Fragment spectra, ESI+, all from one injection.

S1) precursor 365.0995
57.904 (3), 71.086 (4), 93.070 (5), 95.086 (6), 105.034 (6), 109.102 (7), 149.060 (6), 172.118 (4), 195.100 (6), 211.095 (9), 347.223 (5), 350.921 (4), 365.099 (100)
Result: Ion formula probably C19H18NaO6+. tR 330 s.
Annotated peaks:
71.086: C5H11+
93.070: C7H9+
95.086: C7H11+
105.034: C7H5O+
109.102: C8H13+
149.060: C9H9O2+
365.099: C19H18NaO6+ (precursor)

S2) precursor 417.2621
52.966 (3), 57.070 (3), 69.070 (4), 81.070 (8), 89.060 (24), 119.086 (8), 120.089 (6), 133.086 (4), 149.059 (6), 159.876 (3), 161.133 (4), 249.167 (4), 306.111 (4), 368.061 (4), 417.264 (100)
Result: Ion formula probably C25H37O5+. A better scan would help confirm this. tR 330 s.
Chance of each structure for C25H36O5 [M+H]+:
CC(=O)OC1CCC2(C)C(CCC3C4C(OC(C)=O)C=C(C(C)=O)C4(C)CCC32)C1 0.07
Boletinin I, CC(C=O)=CCCC(C)=CCCC(C)=CCCC(C)=CCOC(=O)C(C)=CC(=O)O 0.04
none of these 0.89
Annotated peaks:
57.070: C4H9+
69.070: C5H9+
81.070: C6H9+
119.086: C9H11+
149.059: C9H9O2+
161.133: C12H17+
417.264: C25H37O5+ (precursor)

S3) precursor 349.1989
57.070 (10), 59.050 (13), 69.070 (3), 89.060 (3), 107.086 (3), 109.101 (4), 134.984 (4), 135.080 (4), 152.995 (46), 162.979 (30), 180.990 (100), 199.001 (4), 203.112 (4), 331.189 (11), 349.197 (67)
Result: Likely formula C18H30O5 ([M+Na]+, ion C18H30NaO5+). tR 330 s.

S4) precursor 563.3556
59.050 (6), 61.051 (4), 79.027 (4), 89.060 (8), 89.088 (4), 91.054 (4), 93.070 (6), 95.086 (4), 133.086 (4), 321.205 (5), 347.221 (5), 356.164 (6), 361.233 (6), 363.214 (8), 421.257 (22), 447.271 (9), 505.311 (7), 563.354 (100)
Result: Likely formula C30H52O8 ([M+Na]+, ion C30H52NaO8+). A better scan would help confirm this. tR 331 s.
Chance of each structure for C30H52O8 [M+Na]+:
CC(C)(O)C=CCC(C)(O)C1CCC(C)(C2CCC(C3(C)CCC(C(C)(O)CC=CC(C)(C)OO)O3)O2)O1 0.17
none of these 0.83
Annotated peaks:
59.050: C3H7O+
91.054: C7H7+
93.070: C7H9+
95.086: C7H11+
321.205: C17H30NaO4+
361.233: C20H34NaO4+
363.214: C19H32NaO5+
447.271: C24H40NaO6+ loss of C6H12O2
563.354: C30H52NaO8+ (precursor)

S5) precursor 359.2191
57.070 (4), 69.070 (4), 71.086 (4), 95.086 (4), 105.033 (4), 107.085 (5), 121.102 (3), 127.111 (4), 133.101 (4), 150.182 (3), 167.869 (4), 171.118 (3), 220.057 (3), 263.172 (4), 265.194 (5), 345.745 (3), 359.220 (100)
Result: Likely formula C20H32O4 ([M+Na]+, ion C20H32NaO4+). tR 332 s.
Chance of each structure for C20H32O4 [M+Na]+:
3-Ketoaphidicolin, CC1(CO)C(=O)CCC2(C)C1CCC1CC3CC12CCC3(O)CO 0.34
none of these 0.66
Annotated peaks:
57.070: C4H9+
69.070: C5H9+
71.086: C5H11+
95.086: C7H11+
105.033: C7H5O+
107.085: C8H11+
121.102: C9H13+
127.111: C8H15O+
133.101: C10H13+
265.194: C20H25+ loss of H7NaO4
359.220: C20H32NaO4+ (precursor)

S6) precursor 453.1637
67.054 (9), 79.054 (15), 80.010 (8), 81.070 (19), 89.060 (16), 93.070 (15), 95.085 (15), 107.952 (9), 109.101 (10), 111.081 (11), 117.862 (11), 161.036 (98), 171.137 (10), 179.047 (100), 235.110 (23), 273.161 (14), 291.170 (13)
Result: By mass alone: 111.081 C7H11O+, 109.101 C8H13+, 95.085 C7H11+, 93.070 C7H9+, 89.060 C4H9O2+, 81.070 C6H9+, 79.054 C6H7+, 67.054 C5H7+. Often a marker: 89.060 (polyethylene glycol unit); isomers are possible. tR 334 s.

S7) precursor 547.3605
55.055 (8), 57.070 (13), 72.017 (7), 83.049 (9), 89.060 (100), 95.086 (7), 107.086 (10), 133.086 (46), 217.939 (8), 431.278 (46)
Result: Likely formula C30H52O7 ([M+Na]+, ion C30H52NaO7+). tR 335 s.
Annotated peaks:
55.055: C4H7+
57.070: C4H9+
83.049: C5H7O+
95.086: C7H11+
107.086: C8H11+
431.278: C24H40NaO5+ loss of C6H12O2

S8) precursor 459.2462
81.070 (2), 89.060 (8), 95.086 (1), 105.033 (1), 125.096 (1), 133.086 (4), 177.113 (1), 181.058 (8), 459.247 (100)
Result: By mass alone: 133.086 C6H13O3+, 95.086 C7H11+, 89.060 C4H9O2+, 81.070 C6H9+. Often a marker: 133.086 (polyethylene glycol unit), 89.060 (polyethylene glycol unit); isomers are possible. Ranked ion formulas (unconfirmed): C23H36N2NaO6+, score 0.29. tR 335 s.

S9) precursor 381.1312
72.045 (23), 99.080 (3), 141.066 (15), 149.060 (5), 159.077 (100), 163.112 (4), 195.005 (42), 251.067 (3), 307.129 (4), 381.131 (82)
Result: Ion formula probably C20H22NaO6+. A better scan would help confirm this. tR 336 s.

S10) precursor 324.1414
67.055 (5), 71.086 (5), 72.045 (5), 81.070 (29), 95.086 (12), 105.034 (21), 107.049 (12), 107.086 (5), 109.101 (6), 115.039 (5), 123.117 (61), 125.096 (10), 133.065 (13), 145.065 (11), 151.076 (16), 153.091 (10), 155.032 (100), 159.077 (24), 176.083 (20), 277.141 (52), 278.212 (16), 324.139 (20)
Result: Likely formula C14H23NO6 ([M+Na]+, ion C14H23NNaO6+). tR 337 s.
Annotated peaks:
67.055: C5H7+
71.086: C5H11+
72.045: C3H6NO+
81.070: C6H9+
95.086: C7H11+
105.034: C7H5O+
107.049: C7H7O+
107.086: C8H11+
109.101: C8H13+
115.039: C5H7O3+
123.117: C9H15+
125.096: C8H13O+ loss of C6H10NNaO5
133.065: C9H9O+ loss of C5H14NNaO5
145.065: C10H9O+ loss of C4H14NNaO5
151.076: C9H11O2+ loss of C5H12NNaO4
153.091: C9H13O2+ loss of C5H10NNaO4
155.032: C5H8NaO4+ loss of C9H15NO2
176.083: C11H12O2+•
324.139: C14H23NNaO6+ (precursor)

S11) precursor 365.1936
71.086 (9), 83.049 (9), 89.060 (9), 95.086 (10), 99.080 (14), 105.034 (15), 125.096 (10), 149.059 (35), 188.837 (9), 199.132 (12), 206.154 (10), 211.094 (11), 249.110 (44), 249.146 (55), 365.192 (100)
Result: Likely formula C18H30O6 ([M+Na]+, ion C18H30NaO6+). A better scan would help confirm this. tR 337 s.
Annotated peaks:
71.086: C5H11+
83.049: C5H7O+
89.060: C4H9O2+
95.086: C7H11+
99.080: C6H11O+
105.034: C7H5O+
125.096: C8H13O+
149.059: C9H9O2+
211.094: C9H16NaO4+ loss of C9H14O2
249.110: C12H18NaO4+ loss of C6H12O2
249.146: C13H22NaO3+ loss of C5H8O3
365.192: C18H30NaO6+ (precursor)

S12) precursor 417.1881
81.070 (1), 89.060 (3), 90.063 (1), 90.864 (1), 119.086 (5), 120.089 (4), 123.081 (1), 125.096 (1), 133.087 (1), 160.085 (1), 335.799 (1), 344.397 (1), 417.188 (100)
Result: Ion formula probably C21H30NaO7+. tR 338 s.
Annotated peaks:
81.070: C6H9+
89.060: C4H9O2+
119.086: C9H11+
123.081: C8H11O+
125.096: C8H13O+
133.087: C6H13O3+
417.188: C21H30NaO7+ (precursor)

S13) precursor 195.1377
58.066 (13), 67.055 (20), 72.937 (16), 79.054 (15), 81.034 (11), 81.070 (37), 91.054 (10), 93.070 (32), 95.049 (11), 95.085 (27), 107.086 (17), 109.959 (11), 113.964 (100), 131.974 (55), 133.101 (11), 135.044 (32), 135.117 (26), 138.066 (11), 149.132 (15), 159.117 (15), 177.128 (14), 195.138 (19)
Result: Composition C12H19O2+; not identified further. tR 338 s.
Annotated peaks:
67.055: C5H7+ loss of C7H12O2
79.054: C6H7+ loss of C6H12O2
81.034: C5H5O+ loss of C7H14O
81.070: C6H9+ loss of C6H10O2
91.054: C7H7+ loss of C5H12O2
93.070: C7H9+ loss of C5H10O2
95.049: C6H7O+ loss of C6H12O
95.085: C7H11+ loss of C5H8O2
107.086: C8H11+ loss of C4H8O2
133.101: C10H13+ loss of C2H6O2
135.117: C10H15+ loss of C2H4O2
149.132: C11H17+ loss of CH2O2
159.117: C12H15+ loss of 2 H2O
177.128: C12H17O+ loss of H2O
195.138: C12H19O2+ (precursor)

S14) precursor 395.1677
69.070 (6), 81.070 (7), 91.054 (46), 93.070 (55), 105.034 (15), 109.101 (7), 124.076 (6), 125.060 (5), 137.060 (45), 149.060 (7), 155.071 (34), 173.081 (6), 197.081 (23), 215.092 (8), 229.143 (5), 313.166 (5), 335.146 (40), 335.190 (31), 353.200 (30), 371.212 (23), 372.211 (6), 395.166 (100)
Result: Likely formula C18H28O8 ([M+Na]+, ion C18H28NaO8+). tR 339 s.
Annotated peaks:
69.070: C5H9+
81.070: C6H9+
91.054: C7H7+
93.070: C7H9+
105.034: C7H5O+
109.101: C8H13+
125.060: C7H9O2+
137.060: C8H9O2+
149.060: C9H9O2+
155.071: C8H11O3+
173.081: C8H13O4+
197.081: C10H13O4+ loss of C8H15NaO4
215.092: C10H15O5+ loss of C8H13NaO3
229.143: C12H21O4+ loss of C6H7NaO4
335.146: C16H24NaO6+ loss of C2H4O2
395.166: C18H28NaO8+ (precursor)

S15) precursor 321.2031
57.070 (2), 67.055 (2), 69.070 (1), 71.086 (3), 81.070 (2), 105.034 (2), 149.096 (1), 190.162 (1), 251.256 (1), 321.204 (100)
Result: Likely formula C17H30O4 ([M+Na]+, ion C17H30NaO4+). This ion alone may not settle the call. tR 340 s.
Annotated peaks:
57.070: C4H9+
67.055: C5H7+
69.070: C5H9+
71.086: C5H11+
81.070: C6H9+
105.034: C7H5O+
149.096: C10H13O+ loss of C7H17NaO3
321.204: C17H30NaO4+ (precursor)

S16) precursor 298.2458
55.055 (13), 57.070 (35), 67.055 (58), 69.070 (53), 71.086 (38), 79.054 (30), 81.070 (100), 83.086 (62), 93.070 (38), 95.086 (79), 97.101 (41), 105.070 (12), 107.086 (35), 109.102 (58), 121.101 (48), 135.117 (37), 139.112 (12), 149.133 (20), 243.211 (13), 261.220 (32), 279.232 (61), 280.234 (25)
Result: Ion formula probably C18H33O3+. The selected precursor is its M+1 isotope peak. tR 340 s.

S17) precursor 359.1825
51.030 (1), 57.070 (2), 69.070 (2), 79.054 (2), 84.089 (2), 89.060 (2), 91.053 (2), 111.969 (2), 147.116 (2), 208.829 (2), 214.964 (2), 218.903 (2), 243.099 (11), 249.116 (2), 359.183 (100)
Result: Ion formula probably C19H28NaO5+. tR 340 s.
Annotated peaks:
57.070: C4H9+
69.070: C5H9+
79.054: C6H7+
91.053: C7H7+
147.116: C11H15+
243.099: C13H16NaO3+ loss of C6H12O2
359.183: C19H28NaO5+ (precursor)

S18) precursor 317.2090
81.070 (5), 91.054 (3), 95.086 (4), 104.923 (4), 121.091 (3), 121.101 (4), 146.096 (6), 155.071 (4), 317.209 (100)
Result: Composition C18H30NaO3+; not identified further. This ion alone may not settle the call. tR 341 s.
Annotated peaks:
81.070: C6H9+
91.054: C7H7+
95.086: C7H11+
121.101: C9H13+ loss of C9H17NaO3
155.071: C8H11O3+ loss of C10H19Na
317.209: C18H30NaO3+ (precursor)

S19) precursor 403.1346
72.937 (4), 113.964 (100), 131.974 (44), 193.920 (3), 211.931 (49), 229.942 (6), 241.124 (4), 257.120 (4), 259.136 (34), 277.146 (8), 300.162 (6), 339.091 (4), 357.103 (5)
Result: Likely iron adduct ion: FeC16H31N2O4S+. tR 342 s.

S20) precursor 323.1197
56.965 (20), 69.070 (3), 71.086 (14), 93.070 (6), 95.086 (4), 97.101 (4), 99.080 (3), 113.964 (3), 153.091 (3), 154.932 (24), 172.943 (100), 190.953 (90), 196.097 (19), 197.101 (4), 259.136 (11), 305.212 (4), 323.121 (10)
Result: By mass alone: 93.070 C7H9+, 71.086 C5H11+. tR 344 s.

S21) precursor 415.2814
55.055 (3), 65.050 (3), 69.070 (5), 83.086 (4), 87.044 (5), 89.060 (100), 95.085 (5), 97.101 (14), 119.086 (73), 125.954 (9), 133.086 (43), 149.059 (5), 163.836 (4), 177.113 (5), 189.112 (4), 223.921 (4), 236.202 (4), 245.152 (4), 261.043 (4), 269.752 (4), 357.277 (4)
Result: By mass alone: 133.086 C6H13O3+, 119.086 C9H11+, 97.101 C7H13+, 89.060 C4H9O2+, 69.070 C5H9+. Often a marker: 133.086 (polyethylene glycol unit), 89.060 (polyethylene glycol unit); isomers are possible. tR 345 s.

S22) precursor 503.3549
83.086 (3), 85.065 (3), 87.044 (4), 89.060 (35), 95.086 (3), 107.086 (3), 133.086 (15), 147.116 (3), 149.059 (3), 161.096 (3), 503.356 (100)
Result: By mass alone: 147.116 C11H15+, 133.086 C6H13O3+, 107.086 C8H11+, 95.086 C7H11+, 89.060 C4H9O2+, 87.044 C4H7O2+, 85.065 C5H9O+, 83.086 C6H11+. Often a marker: 133.086 (polyethylene glycol unit), 89.060 (polyethylene glycol unit); isomers are possible. Ranked ion formulas (unconfirmed): C25H52NaO8+, score 0.25; C27H51O8+, score 0.17. tR 346 s.

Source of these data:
Species: Homo sapiens
Acquired on: Q Exactive
Study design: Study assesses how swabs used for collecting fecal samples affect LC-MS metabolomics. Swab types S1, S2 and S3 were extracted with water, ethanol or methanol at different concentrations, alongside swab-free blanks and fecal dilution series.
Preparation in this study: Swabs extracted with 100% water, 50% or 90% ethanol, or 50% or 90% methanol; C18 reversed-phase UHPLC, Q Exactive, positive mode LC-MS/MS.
Run details: method: C18 RP-UHPLC Q Exactive positive; swab type: S2; extract: 100% water; material: feces
Title: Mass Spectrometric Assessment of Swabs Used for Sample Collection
